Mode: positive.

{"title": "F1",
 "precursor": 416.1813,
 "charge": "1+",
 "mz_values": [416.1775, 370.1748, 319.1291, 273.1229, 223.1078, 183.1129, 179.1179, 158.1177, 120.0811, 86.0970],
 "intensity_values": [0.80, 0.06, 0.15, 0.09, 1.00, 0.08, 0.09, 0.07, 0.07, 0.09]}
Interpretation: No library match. No confident formula. Low-mass fragments fit 158.1177 C8H16NO2+, 120.0811 C8H10N+, 86.0970 C5H12N+. RT 3.6 min.

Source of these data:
Organism: Alteromonas
MS platform: Q Exactive
Preparation in this study: Culture extracts, PPL solid-phase extraction, with or without acidification to pH 2; Q Exactive DDA-MS/MS, native ESI with or without post-column iron addition.
Sample: method: native ESI with post-column iron addition; extract: PPL SPE, acidified to pH 2; genotype: wild type; medium: iron-free medium
Study: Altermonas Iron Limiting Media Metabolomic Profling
